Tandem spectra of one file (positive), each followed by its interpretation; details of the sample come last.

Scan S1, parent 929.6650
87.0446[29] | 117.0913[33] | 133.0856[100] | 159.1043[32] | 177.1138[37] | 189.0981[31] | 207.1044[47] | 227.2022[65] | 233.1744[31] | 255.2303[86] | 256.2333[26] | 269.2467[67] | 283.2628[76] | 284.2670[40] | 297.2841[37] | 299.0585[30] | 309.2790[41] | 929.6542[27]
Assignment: Fragments with one fitting formula: 87.0446 C4H7O2+. No formula scored well. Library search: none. It comes off at 553 s.

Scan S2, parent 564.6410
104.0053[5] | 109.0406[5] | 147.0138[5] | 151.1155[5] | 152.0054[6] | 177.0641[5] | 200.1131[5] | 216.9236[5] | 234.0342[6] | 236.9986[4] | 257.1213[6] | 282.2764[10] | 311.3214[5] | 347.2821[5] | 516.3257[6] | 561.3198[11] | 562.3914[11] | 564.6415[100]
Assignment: Tentative composition C39H82N+. This scan alone may not settle the call. It comes off at 555 s.

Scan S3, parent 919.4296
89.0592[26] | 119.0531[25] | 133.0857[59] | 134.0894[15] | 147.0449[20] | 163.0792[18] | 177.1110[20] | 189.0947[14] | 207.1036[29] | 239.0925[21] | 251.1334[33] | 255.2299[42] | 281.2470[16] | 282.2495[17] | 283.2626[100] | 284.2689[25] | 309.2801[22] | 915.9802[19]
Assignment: Fragments with one fitting formula: 89.0592 C4H9O2+. Often a marker: 89.0592 (polyethylene glycol unit); isomers are possible. No formula scored well. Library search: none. It comes off at 595 s.

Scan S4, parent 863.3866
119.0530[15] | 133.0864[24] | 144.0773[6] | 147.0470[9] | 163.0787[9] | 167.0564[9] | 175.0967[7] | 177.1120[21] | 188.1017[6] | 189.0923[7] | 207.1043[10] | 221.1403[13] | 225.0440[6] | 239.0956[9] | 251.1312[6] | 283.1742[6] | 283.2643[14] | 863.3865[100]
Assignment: No formula scored well. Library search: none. It comes off at 566 s.

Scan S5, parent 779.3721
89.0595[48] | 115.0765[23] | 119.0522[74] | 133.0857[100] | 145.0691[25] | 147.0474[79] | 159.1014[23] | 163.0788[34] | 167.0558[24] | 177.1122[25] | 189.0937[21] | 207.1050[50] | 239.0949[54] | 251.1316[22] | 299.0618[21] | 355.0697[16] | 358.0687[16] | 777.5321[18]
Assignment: Fragments with one fitting formula: 115.0765 C6H11O2+, 89.0595 C4H9O2+. Often a marker: 89.0595 (polyethylene glycol unit); isomers are possible. No formula scored well. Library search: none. It comes off at 542 s.

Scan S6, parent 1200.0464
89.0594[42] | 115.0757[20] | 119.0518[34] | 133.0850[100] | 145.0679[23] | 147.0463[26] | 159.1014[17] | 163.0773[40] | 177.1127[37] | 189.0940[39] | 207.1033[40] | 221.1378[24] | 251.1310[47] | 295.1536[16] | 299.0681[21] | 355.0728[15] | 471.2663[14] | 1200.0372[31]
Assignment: Fragments with one fitting formula: 115.0757 C6H11O2+, 89.0594 C4H9O2+. Often a marker: 89.0594 (polyethylene glycol unit); isomers are possible. No formula scored well. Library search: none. It comes off at 584 s.

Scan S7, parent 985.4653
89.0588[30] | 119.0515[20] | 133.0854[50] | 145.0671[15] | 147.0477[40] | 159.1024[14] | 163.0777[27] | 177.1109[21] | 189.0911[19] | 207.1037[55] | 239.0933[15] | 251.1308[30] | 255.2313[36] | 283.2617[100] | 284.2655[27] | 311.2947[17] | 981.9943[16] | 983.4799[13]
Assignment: Fragments with one fitting formula: 159.1024 C8H15O3+, 89.0588 C4H9O2+. Often a marker: 89.0588 (polyethylene glycol unit); isomers are possible. No formula scored well. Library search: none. It comes off at 592 s.

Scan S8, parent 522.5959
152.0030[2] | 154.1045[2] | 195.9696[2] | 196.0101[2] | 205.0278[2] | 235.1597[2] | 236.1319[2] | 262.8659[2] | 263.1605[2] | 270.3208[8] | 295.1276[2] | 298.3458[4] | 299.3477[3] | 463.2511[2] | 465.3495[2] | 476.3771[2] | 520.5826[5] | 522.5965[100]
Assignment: Tentative composition C36H76N+. It comes off at 548 s.

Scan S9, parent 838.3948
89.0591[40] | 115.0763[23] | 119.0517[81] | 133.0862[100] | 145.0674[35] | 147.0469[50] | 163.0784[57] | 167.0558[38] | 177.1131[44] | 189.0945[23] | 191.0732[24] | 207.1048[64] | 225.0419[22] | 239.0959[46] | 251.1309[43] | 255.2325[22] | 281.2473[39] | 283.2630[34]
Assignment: Fragments with one fitting formula: 115.0763 C6H11O2+, 89.0591 C4H9O2+. Often a marker: 89.0591 (polyethylene glycol unit); isomers are possible. No formula scored well. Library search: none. It comes off at 566 s.

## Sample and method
Organism: Homo sapiens
MS platform: maXis
Preparation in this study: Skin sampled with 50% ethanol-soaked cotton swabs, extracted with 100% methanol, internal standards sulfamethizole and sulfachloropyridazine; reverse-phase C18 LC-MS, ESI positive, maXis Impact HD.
This injection: time: lab visit; treatment: immunosuppressant therapy after organ transplant; extract: methanol 100%; method: reverse phase C18, ESI positive, maXis Impact HD; side: Left; clinical group: transplant recipients, chronic illness; material: face skin swab
Data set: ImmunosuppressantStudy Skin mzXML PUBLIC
